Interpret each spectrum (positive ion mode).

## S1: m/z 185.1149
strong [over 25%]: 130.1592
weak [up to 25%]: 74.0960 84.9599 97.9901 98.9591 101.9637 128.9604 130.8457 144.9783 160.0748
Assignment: Low-mass fragments fit 74.0960 C4H12N+. Formula: undetermined. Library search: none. Retention 1146 s.

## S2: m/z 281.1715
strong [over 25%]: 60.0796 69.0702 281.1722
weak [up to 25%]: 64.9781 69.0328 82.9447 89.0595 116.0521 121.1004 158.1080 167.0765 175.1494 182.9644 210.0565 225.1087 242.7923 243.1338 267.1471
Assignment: Composition C14H26NaO4+; not identified further. This ion alone may not settle the call. Retention 1149 s.

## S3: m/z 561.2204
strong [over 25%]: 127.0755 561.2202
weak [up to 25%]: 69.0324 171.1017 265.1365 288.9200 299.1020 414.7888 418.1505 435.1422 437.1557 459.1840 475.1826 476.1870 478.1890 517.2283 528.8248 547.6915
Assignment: Low-mass fragments fit 171.1017 C9H15O3+, 127.0755 C7H11O2+. Formula: undetermined. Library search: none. Retention 1140 s.

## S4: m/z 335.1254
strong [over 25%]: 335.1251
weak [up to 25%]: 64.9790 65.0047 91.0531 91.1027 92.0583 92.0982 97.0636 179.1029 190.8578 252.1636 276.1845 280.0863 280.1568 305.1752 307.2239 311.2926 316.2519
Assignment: Best ion formula, uncertain: C19H20NaO4+. A better scan would help confirm this. Retention 1148 s.

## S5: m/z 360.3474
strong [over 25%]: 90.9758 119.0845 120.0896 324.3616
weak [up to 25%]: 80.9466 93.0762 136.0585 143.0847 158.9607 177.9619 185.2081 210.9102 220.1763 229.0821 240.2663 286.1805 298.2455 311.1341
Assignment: Low-mass fragments fit 143.0847 C11H11+, 119.0845 C9H11+. Formula: undetermined. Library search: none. Retention 1138 s.

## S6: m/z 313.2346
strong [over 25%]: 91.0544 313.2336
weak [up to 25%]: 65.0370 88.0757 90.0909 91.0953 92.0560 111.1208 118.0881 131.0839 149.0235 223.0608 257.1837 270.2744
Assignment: Low-mass fragments fit 91.0544 C7H7+, 90.0909 C4H12NO+. Often a marker: 91.0544 (benzyl or tropylium); isomers are possible. Formula: undetermined. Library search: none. Retention 1151 s.

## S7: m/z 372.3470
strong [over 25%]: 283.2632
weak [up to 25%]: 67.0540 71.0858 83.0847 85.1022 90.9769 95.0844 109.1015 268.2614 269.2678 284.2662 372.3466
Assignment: Likely 2-hexadecanoyloxyethyl-(2-hydroxyethyl)-dimethylazanium, CCCCCCCCCCCCCCCC(=O)OCC[N+](C)(C)CCO or a close isomer (C22H46NO3, [M]+). Retention 1137 s.
Structure candidates for C22H46NO3 [M]+, most likely first: 2-hexadecanoyloxyethyl-(2-hydroxyethyl)-dimethylazanium, CCCCCCCCCCCCCCCC(=O)OCC[N+](C)(C)CCO 78% | not listed 22%
Fragment ions: m/z 283.2632 C18H35O2+ (C4H11NO lost) | m/z 372.3466 C22H46NO3+ (precursor)

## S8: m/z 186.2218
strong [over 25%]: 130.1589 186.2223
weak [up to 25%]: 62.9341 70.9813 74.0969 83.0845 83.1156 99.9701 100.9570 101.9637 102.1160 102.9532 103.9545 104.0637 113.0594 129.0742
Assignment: Composition C12H28N+; not identified further. Retention 1138 s.

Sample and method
Source: Homo sapiens
Acquired on: 6540 Q-TOF LC/MS
Treatment: unstimulated control
Time: 16 h
Material: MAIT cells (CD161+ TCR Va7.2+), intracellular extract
Study: Metabolomics Workbench ST001653 - GNPS Mucosal-Associated-Invariant-T (MAIT) cells stimulated with IL-12/IL-12, anti-CD3/CD28 or both for 16 hours
Keywords: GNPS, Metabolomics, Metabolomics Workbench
